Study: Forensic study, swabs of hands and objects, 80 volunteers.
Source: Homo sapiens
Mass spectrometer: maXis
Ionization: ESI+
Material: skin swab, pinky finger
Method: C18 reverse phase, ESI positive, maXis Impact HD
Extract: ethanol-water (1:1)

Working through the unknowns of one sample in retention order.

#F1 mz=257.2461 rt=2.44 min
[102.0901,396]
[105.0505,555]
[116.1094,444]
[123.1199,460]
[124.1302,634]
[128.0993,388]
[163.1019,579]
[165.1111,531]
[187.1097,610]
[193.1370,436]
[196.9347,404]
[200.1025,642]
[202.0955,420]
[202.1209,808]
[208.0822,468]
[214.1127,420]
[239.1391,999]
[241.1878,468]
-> Unassigned.

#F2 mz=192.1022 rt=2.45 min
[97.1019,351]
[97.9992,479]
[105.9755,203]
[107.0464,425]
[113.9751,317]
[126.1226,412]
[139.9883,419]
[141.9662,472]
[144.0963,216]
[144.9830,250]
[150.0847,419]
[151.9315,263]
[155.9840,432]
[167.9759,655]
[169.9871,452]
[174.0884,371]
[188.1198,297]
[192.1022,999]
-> Best ion formula, uncertain: C11H14NO2+. A better scan would help confirm this. Much of the strong signal is not assigned to this ion.

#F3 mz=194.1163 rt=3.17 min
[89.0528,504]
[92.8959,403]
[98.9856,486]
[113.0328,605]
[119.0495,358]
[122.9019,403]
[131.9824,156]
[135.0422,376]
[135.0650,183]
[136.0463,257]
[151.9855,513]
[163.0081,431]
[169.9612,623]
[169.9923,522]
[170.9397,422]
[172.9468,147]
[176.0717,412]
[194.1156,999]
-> Best ion formula, uncertain: C11H16NO2+. The call may need more than this one scan. Much of the strong signal is not assigned to this ion.

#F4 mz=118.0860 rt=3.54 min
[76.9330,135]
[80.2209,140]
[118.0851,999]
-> Best ion formula, uncertain: C5H12NO2+. A better scan would help confirm this.

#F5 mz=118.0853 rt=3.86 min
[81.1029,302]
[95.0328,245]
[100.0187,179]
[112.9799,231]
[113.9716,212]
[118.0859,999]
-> Best ion formula, uncertain: C5H12NO2+. A better scan would help confirm this.

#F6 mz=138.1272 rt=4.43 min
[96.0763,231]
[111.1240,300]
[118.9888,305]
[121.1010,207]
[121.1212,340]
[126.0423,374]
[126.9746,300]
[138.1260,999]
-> Ion formula C9H16N+; adduct and structure open. Much of the strong signal is not assigned to this ion.

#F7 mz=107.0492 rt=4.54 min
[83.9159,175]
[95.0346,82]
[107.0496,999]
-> Best ion formula, uncertain: C7H7O+. May be an in-source fragment.

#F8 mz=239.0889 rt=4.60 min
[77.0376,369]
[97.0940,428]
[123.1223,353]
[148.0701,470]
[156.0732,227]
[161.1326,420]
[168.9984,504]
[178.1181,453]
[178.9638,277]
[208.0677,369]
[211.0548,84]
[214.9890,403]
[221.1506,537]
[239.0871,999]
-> Losses from the precursor: C6H10O5 to 77.0376.

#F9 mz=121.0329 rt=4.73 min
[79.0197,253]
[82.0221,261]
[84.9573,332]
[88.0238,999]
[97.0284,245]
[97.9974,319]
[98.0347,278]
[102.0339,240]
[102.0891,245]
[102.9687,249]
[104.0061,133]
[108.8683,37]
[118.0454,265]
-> Losses from the precursor: NH3 to 104.0061.

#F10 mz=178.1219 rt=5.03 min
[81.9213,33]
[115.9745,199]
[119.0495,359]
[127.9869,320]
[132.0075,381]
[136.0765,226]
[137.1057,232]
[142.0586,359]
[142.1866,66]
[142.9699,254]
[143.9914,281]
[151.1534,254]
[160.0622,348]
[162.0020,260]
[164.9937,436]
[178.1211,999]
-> Best ion formula, uncertain: C11H16NO+. Much of the strong signal is not assigned to this ion.

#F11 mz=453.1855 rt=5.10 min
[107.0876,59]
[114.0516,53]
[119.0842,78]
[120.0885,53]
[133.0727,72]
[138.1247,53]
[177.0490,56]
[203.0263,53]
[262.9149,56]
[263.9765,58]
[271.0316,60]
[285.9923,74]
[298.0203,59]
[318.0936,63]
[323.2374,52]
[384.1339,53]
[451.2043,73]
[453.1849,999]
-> Best ion formula, uncertain: C24H30NaO7+. Another ion of the same compound would help confirm this.

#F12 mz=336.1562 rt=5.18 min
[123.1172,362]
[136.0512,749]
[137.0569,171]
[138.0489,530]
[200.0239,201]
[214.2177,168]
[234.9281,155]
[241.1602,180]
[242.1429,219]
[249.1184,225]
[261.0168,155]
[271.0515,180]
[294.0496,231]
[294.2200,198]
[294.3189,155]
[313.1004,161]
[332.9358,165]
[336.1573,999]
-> By mass alone: 123.1172 C9H15+.

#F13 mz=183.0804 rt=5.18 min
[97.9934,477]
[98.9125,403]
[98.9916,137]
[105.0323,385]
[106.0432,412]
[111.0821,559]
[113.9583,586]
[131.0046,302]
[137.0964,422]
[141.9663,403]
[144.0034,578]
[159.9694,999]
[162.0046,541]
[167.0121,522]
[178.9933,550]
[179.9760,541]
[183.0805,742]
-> Best ion formula, uncertain: C13H11O+. The call may need more than this one scan. Much of the strong signal is not assigned to this ion.

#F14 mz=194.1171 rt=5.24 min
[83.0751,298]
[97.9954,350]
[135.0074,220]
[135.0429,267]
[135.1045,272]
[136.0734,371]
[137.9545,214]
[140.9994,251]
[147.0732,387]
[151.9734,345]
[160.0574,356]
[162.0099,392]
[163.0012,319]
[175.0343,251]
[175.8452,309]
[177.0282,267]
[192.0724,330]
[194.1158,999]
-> Best ion formula, uncertain: C11H16NO2+. Much of the strong signal is not assigned to this ion.

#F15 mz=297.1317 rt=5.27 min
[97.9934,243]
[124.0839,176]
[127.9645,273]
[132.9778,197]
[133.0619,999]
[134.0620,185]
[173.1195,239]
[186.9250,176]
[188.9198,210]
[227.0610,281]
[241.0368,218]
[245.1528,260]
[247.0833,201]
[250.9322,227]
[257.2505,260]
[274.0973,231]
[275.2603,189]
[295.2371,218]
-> Best ion formula, uncertain: C15H21O6+. May be an in-source fragment. Much of the strong signal is not assigned to this ion.

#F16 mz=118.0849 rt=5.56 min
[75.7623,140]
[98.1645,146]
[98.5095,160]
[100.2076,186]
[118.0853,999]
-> Best ion formula, uncertain: C5H12NO2+. A better scan would help confirm this.

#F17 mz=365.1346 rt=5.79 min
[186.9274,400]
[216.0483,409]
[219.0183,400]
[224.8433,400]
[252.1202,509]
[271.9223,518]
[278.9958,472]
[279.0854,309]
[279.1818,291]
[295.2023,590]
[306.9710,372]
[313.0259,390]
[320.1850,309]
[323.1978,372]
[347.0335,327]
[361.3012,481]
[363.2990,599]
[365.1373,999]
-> Best ion formula, uncertain: C20H22NaO5+. Another ion of the same compound would help confirm this. Much of the strong signal is not assigned to this ion.

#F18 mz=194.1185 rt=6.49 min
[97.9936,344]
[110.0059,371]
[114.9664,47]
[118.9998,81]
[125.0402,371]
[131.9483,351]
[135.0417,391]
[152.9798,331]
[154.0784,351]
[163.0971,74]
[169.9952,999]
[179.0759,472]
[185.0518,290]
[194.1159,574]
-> Best ion formula, uncertain: C11H16NO2+. A better scan would help confirm this. Much of the strong signal is not assigned to this ion.

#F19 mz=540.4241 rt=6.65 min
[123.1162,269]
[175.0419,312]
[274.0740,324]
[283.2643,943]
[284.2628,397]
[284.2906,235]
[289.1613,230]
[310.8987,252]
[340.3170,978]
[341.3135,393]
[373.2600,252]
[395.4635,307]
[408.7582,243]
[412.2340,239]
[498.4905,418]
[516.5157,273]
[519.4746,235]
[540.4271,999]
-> Best ion formula, uncertain: C31H58NO6+. Much of the strong signal is not assigned to this ion.

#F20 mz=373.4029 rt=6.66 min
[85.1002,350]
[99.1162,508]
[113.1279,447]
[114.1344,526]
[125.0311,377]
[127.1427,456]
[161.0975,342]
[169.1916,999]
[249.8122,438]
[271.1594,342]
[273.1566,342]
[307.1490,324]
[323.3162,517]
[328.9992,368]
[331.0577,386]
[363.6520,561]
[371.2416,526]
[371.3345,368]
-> By mass alone: 99.1162 C7H15+, 85.1002 C6H13+.

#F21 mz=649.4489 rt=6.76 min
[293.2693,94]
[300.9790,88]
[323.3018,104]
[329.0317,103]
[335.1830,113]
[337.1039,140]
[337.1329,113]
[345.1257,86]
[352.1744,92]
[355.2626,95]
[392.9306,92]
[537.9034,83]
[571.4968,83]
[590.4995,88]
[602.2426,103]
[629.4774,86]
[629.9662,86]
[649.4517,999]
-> Best ion formula, uncertain: C32H66NaO11+. Another ion of the same compound would help confirm this.

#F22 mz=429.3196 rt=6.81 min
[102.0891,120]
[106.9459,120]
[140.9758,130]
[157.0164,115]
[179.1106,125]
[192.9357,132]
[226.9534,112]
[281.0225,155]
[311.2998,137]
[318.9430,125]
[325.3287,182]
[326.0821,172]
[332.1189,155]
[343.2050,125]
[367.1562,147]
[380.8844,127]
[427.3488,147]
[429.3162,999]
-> Best ion formula, uncertain: C22H46NaO6+. Another ion of the same compound would help confirm this. Much of the strong signal is not assigned to this ion.

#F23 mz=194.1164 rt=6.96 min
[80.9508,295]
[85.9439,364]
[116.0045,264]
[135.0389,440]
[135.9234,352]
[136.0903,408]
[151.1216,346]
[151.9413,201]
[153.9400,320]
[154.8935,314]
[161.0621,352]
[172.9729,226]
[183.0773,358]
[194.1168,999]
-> Best ion formula, uncertain: C11H16NO2+. The call may need more than this one scan. Much of the strong signal is not assigned to this ion.

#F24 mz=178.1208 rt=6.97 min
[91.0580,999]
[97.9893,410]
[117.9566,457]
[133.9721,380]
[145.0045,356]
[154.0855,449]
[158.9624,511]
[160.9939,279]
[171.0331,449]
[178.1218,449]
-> Best ion formula, uncertain: C11H16NO+. A better scan would help confirm this. Much of the strong signal is not assigned to this ion.

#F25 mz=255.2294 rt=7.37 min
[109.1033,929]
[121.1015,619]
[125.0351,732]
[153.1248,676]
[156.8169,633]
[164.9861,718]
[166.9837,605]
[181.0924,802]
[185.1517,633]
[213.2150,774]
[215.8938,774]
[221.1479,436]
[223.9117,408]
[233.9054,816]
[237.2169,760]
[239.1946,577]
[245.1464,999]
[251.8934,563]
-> Best ion formula, uncertain: C16H31O2+. A better scan would help confirm this. Much of the strong signal is not assigned to this ion.
